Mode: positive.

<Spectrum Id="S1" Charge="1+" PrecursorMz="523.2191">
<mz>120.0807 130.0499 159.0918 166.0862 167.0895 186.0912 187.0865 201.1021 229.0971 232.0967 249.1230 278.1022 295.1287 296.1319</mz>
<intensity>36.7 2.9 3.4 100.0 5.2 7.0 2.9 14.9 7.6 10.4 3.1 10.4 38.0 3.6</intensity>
<label>"C8H10N+" "" "" "C9H12NO2+" "" "C12H12NO+" "" "C12H13N2O+" "C13H13N2O2+" "C13H14NO3+" "" "C14H16NO5+" "C14H19N2O5+" ""</label>
</Spectrum>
Ion C27H31N4O7+, likely [M+H]+ of C27H30N4O7; structure open. Elutes at 249 s.

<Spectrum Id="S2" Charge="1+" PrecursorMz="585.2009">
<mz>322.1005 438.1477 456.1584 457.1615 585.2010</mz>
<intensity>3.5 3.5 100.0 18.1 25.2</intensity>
<label>"" "" "C23H26N3O5S+" "" "C28H33N4O8S+ precursor"</label>
</Spectrum>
Ion C28H33N4O8S+, likely [M+H]+ of C28H32N4O8S; structure open. Elutes at 276 s.

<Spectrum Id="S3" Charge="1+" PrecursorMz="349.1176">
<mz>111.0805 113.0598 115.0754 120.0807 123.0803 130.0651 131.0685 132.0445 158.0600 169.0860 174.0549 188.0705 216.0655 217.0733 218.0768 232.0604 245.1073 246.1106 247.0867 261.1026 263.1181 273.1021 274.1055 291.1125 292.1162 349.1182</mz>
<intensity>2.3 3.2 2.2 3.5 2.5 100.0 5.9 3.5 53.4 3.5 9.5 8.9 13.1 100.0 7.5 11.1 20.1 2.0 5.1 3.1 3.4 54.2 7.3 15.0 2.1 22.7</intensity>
<label>"" "" "" "" "" "C9H8N+" "" "" "C10H8NO+" "" "C10H8NO2+" "C11H10NO2+" "C12H10NO3+" "C12H11NO3+•" "" "C12H10NO4+" "C17H13N2+" "" "C16H11N2O+" "" "" "C18H13N2O+ (C2H4O3 lost)" "" "C18H15N2O2+ (C2H2O2 lost)" "" "C20H17N2O4+ precursor"</label>
</Spectrum>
Tentative composition C20H17N2O4+. Elutes at 293 s.

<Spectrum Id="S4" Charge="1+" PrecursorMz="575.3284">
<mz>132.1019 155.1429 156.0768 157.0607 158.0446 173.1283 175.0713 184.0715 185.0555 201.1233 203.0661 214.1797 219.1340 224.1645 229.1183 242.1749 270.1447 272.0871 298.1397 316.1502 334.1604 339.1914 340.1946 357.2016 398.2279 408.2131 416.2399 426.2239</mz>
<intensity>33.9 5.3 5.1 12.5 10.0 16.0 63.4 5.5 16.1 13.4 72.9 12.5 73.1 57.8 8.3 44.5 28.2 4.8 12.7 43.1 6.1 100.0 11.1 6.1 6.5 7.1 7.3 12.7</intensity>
<label>"C6H14NO2+" "C10H19O+" "C6H10N3O2+" "C6H9N2O3+" "C6H8NO4+" "C8H17N2O2+" "C6H11N2O4+" "C7H10N3O3+" "C7H9N2O4+" "C9H17N2O3+" "C7H11N2O5+" "C12H24NO2+" "C9H19N2O4+" "C13H22NO2+" "C10H17N2O4+" "C13H24NO3+" "C12H20N3O4+" "C10H14N3O6+" "C13H20N3O5+" "C13H22N3O6+" "C13H24N3O7+" "C17H27N2O5+" "" "C17H29N2O6+" "C19H32N3O6+" "" "C19H34N3O7+" "C20H32N3O7+"</label>
</Spectrum>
Tentative composition C26H47N4O10+. Elutes at 340 s.

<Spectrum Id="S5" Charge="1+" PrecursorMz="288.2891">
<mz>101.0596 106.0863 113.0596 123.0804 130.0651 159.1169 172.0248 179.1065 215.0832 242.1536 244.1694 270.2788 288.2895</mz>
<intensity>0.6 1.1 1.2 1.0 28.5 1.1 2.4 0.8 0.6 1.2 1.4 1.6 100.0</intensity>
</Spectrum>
Composition C17H38NO2+; not identified further. Elutes at 366 s.

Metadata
Sample origin: Streptomyces sp.
Acquired on: Q Exactive
Preparation in this study: Strains grown 14 days at 28 C on solid ISP-2 in 96-deep-well plates, extracted with methanol by sonication, dried, redissolved in 50% methanol. Kinetex C18 UHPLC, Q Exactive, positive mode DDA.
Extract: methanol
Time: 14 days
Medium: ISP-2 agar
Material: culture extract
Method: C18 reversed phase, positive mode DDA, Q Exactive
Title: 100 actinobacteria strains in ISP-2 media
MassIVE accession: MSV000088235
